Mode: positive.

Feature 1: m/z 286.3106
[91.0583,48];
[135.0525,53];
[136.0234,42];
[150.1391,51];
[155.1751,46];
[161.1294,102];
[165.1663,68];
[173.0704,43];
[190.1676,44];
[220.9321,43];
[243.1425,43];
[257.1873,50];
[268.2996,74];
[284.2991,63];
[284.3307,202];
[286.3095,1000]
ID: Ion formula probably C18H40NO+. A better scan would help confirm this. Observed at 449 s.

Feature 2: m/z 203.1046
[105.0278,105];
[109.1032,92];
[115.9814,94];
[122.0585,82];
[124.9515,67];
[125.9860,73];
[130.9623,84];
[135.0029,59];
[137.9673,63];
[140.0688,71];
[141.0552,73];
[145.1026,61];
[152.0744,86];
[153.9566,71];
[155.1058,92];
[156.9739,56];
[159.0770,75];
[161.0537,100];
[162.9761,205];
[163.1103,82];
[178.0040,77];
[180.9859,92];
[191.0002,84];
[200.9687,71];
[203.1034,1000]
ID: Composition C11H16NaO2+; not identified further. This ion alone may not settle the call. Observed at 207 s.

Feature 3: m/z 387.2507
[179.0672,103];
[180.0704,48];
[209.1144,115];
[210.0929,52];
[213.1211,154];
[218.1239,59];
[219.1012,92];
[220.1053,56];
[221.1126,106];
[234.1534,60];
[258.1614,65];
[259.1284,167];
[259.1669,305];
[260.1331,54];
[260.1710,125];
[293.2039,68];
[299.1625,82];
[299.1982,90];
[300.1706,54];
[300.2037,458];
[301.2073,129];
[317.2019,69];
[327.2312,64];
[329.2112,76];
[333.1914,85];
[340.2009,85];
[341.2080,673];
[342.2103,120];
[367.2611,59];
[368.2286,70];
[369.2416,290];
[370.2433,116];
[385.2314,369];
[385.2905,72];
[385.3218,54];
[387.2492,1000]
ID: Ion formula probably C22H36NaO4+. Observed at 485 s.
Assigned peaks: 387.2492 precursor | 369.2416 C22H34NaO3+ loss of H2O | 341.2080 C20H30NaO3+ loss of C2H6O | 299.1625 C17H24NaO3+ loss of C5H12O | 259.1284 C14H20NaO3+ | 221.1126 C11H18NaO3+ | 209.1144 C10H18NaO3+ | 179.0672 C8H12NaO3+
Ranked candidates for C22H36O4 [M+Na]+: Ciprostene (calcium salt), CCCCCC(O)C=CC1C(O)CC2(C)CC(=CCCCC(=O)O)CC12: 0.24 | something else: 0.76

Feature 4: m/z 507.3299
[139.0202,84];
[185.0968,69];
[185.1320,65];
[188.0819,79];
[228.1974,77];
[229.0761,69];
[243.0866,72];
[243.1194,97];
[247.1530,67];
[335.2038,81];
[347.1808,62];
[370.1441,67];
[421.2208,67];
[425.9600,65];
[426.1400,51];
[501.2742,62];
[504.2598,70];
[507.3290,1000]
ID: Ion C27H48NaO7+, likely [M+Na]+ of C27H48O7; structure open. Class: Benzene and substituted derivatives. This ion alone may not settle the call. Observed at 413 s.
Assigned peaks: 507.3290 precursor | 421.2208 C21H34NaO7+ loss of C6H14 | 347.1808 C18H28NaO5+ | 335.2038 C16H31O7+ | 247.1530 C12H23O5+ | 185.0968 C13H13O+

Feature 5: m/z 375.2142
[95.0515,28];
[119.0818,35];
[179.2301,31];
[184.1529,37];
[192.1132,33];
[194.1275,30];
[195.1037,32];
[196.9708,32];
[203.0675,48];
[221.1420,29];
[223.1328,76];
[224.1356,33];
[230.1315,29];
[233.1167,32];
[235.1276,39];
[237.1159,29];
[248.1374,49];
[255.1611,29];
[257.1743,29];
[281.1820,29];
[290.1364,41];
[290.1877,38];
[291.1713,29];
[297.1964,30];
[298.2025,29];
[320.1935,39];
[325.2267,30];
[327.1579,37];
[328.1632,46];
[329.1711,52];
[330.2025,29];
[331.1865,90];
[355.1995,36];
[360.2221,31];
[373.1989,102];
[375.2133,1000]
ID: Ion formula probably C20H32NaO5+. Observed at 357 s.
Assigned peaks: 375.2133 precursor | 329.1711 C18H26NaO4+ loss of C2H6O | 255.1611 C14H23O4+ | 235.1276 C12H20NaO3+ | 203.0675 C10H12NaO3+ | 195.1037 C11H15O3+

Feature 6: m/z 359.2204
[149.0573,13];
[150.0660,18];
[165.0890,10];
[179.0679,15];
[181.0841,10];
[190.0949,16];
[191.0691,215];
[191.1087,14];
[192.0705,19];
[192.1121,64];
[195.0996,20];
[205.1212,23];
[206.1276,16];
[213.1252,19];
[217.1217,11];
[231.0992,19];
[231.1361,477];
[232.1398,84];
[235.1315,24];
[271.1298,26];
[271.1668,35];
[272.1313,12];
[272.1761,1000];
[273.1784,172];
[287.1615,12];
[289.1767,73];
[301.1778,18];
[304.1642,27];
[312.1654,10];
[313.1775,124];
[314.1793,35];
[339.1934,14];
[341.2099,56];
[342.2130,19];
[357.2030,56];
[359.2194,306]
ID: Ion formula probably C20H32NaO4+. A better scan would help confirm this. Observed at 432 s.
Assigned peaks: 359.2194 precursor | 341.2099 C20H30NaO3+ loss of H2O | 313.1775 C18H26NaO3+ loss of C2H6O

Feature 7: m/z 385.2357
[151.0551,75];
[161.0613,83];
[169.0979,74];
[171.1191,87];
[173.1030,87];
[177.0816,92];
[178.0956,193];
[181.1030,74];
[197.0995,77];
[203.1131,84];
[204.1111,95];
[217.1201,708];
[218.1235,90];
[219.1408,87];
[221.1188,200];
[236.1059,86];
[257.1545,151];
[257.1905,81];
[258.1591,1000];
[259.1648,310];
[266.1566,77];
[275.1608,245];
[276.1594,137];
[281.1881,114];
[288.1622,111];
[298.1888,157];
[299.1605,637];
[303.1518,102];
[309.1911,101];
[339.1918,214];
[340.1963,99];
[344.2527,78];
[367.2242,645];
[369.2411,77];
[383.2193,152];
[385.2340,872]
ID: Ion formula probably C22H34NaO4+. A better scan would help confirm this. Observed at 463 s.
Assigned peaks: 385.2340 precursor | 367.2242 C22H32NaO3+ loss of H2O | 339.1918 C20H28NaO3+ loss of C2H6O | 257.1545 C17H21O2+ | 221.1188 C13H17O3+ | 181.1030 C14H13+ | 161.0613 C10H9O2+ | 151.0551 C12H7+

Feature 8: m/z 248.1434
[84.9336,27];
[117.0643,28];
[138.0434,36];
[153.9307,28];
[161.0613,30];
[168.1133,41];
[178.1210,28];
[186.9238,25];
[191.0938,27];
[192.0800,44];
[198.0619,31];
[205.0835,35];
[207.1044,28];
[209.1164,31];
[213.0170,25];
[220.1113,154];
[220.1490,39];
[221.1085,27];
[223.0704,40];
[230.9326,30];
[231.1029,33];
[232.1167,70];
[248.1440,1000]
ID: Ion formula probably C18H18N+. This ion alone may not settle the call. Observed at 189 s.

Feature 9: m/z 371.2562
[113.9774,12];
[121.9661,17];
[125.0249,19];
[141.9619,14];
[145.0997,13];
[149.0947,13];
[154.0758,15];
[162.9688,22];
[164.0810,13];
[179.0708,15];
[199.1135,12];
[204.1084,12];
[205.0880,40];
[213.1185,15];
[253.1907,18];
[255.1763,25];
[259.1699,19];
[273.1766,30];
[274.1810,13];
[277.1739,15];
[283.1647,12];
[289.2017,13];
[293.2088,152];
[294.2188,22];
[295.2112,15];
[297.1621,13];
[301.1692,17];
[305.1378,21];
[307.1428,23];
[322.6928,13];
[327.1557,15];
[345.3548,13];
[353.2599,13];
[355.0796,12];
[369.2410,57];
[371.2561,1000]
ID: Ion formula probably C24H35O3+. A better scan would help confirm this. Observed at 481 s.
Assigned peaks: 371.2561 precursor | 293.2088 C18H29O3+ loss of C6H6 | 259.1699 C17H23O2+ | 255.1763 C18H23O+ | 205.0880 C12H13O3+ | 199.1135 C14H15O+ | 179.0708 C10H11O3+ | 149.0947 C10H13O+ | 145.0997 C11H13+ | 125.0249 C6H5O3+

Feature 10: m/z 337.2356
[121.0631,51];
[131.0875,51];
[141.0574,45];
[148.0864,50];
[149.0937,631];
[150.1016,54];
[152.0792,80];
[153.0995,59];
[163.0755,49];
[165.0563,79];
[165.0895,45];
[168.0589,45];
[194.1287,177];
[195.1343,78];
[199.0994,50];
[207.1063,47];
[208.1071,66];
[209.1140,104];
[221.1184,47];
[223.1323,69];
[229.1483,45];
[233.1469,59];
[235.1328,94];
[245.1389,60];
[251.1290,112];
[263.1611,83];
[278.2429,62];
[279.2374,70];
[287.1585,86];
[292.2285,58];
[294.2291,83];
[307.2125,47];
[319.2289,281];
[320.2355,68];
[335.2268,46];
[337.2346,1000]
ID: Ion formula probably C20H33O4+. Observed at 405 s.

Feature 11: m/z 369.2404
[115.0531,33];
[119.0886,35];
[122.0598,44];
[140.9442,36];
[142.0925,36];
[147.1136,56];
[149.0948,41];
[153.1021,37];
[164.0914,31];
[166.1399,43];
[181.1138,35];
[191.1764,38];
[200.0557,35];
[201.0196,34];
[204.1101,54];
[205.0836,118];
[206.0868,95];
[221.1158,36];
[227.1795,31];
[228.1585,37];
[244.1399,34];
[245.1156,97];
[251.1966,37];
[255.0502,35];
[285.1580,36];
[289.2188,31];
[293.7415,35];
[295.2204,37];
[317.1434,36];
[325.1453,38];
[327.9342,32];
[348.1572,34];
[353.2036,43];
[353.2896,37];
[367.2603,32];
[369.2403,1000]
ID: Composition C22H34NaO3+; not identified further. A better scan would help confirm this. Observed at 446 s.

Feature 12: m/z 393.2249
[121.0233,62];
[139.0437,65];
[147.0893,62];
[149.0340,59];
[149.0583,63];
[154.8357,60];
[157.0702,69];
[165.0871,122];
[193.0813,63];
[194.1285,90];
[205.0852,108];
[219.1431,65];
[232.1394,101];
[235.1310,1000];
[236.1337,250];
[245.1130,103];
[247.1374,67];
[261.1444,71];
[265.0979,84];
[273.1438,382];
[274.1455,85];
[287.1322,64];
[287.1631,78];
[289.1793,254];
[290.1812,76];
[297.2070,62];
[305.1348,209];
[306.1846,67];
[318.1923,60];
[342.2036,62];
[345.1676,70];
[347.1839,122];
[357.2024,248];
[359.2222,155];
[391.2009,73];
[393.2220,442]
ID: Ion formula probably C20H34NaO6+. A better scan would help confirm this. Observed at 341 s.
Assigned peaks: 393.2220 precursor | 347.1839 C18H28NaO5+ loss of C2H6O | 305.1348 C15H22NaO5+ loss of C5H12O | 273.1438 C15H22NaO3+ | 261.1444 C14H22NaO3+ | 245.1130 C13H18NaO3+ | 193.0813 C9H14NaO3+ | 165.0871 C8H14NaO2+

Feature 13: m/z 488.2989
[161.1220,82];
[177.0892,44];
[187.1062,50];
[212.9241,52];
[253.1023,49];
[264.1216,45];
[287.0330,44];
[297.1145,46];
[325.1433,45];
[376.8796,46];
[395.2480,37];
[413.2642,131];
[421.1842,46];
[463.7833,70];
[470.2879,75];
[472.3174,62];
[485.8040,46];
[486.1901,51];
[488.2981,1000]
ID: Tentatively glycocholic acid, CC(CCC(=O)NCC(=O)O)C1CCC2C3C(O)CC4CC(O)CCC4(C)C3CC(O)C12C or a related isomer (C26H43NO6, [M+Na]+). Observed at 198 s.

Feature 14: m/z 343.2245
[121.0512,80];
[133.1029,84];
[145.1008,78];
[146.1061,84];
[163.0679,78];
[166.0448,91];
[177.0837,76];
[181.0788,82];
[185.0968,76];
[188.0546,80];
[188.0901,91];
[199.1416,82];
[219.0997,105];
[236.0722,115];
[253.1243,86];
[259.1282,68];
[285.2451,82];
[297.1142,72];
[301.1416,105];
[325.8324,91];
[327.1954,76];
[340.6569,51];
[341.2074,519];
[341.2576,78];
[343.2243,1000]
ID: Ion formula probably C22H31O3+. A better scan would help confirm this. Observed at 432 s.

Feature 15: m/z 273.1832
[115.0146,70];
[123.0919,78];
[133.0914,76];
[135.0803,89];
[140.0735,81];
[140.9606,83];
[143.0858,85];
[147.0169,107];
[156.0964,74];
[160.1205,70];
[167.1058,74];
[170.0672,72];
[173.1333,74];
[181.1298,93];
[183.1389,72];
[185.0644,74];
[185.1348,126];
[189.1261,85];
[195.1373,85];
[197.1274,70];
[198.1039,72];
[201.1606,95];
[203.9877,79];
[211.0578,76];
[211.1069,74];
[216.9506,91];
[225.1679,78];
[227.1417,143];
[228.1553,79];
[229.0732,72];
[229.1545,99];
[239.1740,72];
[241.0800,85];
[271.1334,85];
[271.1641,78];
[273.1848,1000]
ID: Ion formula probably C16H26NaO2+. This ion alone may not settle the call. Observed at 379 s.

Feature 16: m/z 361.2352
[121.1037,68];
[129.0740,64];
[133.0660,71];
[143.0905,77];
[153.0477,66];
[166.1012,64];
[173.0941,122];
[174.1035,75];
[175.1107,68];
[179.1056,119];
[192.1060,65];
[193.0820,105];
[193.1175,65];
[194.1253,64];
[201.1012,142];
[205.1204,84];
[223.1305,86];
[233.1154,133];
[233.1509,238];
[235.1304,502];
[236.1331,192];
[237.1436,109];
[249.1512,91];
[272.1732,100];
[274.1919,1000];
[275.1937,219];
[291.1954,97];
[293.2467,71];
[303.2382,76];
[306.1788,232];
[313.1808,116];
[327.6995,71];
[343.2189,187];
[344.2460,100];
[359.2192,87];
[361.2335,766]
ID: Ion formula probably C20H34NaO4+. A better scan would help confirm this. Observed at 460 s.
Assigned peaks: 361.2335 precursor | 249.1512 C15H21O3+ | 237.1436 C12H22NaO3+ | 233.1154 C12H18NaO3+ | 193.1175 C10H18NaO2+ | 193.0820 C9H14NaO3+ | 133.0660 C9H9O+

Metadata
Sample origin: Cyanobacteria
MS platform: maXis
Preparation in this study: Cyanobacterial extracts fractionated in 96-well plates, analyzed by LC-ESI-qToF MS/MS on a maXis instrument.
Method: LC-ESI-qToF MS/MS, maXis
Project: Cyanobacteria
